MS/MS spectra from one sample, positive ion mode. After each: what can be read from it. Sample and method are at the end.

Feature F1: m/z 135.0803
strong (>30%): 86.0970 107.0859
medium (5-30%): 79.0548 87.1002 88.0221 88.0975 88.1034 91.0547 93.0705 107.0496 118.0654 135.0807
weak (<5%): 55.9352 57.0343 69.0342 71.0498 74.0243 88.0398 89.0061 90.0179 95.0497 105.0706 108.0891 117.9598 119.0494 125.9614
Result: Losses from the precursor: CO to 107.0859. Small ions: 107.0859 C8H11+, 107.0496 C7H7O+, 93.0705 C7H9+, 91.0547 C7H7+, 86.0970 C5H12N+, 79.0548 C6H7+. Formula: undetermined. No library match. The spectrum may be mixed. RT = 4.0 min Energy setting: 30.

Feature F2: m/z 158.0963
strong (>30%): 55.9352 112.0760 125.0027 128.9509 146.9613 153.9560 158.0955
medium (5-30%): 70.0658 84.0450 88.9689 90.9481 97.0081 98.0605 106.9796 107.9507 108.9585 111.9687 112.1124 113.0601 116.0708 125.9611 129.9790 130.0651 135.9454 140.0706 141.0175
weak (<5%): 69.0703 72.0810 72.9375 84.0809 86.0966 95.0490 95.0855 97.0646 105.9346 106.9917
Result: Small ions: 130.0651 C9H8N+, 70.0658 C4H8N+. Formula: undetermined. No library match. The spectrum may be mixed. RT = 4.0 min Energy setting: 30.

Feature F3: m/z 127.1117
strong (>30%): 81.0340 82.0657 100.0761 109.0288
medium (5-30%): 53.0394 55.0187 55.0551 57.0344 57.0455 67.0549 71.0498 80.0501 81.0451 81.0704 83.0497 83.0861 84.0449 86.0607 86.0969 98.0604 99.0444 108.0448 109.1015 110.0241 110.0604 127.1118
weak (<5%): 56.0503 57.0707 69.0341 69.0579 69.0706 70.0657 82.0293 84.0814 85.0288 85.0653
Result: Small ions: 109.1015 C8H13+, 86.0969 C5H12N+, 83.0861 C6H11+, 83.0497 C5H7O+, 82.0657 C5H8N+, 81.0704 C6H9+, 71.0498 C4H7O+, 67.0549 C5H7+. Formula: undetermined. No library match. The spectrum may be mixed. RT = 4.0 min Energy setting: 30.

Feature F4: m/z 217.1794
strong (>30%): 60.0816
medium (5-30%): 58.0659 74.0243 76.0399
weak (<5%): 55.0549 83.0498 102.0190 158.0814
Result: Best ion formula, uncertain: C12H25O3+. Another ion of the same compound would help confirm this. The spectrum may be mixed. RT = 4.0 min Energy setting: 30.

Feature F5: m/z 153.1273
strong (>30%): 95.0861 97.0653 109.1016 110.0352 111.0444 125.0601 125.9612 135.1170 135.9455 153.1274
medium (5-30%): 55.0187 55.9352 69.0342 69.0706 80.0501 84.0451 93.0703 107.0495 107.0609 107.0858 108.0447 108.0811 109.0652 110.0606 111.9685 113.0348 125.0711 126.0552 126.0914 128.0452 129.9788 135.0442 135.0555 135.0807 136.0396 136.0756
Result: The ion is C10H17O+. The spectrum may be mixed. RT = 4.0 min Energy setting: 30.

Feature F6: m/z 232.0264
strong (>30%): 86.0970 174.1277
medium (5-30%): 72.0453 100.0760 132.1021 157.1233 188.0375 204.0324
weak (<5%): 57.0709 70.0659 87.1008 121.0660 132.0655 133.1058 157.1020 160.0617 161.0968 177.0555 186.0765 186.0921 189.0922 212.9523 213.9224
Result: Losses from the precursor: CO to 204.0324. Formula: undetermined. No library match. RT = 4.0 min Energy setting: 30.

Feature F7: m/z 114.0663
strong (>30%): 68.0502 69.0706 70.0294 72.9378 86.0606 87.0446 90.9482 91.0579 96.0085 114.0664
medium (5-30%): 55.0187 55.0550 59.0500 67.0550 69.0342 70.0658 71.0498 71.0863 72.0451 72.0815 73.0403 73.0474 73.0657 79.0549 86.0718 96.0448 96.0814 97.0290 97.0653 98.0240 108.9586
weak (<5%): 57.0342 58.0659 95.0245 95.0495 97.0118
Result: Best ion formula, uncertain: C4H8N3O+. The call may need more than this one scan. The spectrum may be mixed. RT = 4.0 min Energy setting: 30.

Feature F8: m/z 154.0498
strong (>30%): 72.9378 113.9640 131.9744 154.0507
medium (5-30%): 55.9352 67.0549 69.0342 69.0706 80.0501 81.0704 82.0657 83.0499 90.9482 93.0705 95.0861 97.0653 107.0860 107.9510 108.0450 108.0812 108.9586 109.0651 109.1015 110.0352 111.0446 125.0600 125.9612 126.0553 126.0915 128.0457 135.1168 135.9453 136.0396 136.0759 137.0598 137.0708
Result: C7H8NO3+; most likely C7H7NO3 as [M+H]+. No structure assigned. The spectrum may be mixed. RT = 4.0 min Energy setting: 30.

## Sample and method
Sample origin: Mus musculus
Acquired on: Thermo Q Exactive Orbitrap
Sample metadata: treatment: sham surgery; time: day 21 after surgery; strain: C57BL/6; method: positive mode; material: kidney
Study: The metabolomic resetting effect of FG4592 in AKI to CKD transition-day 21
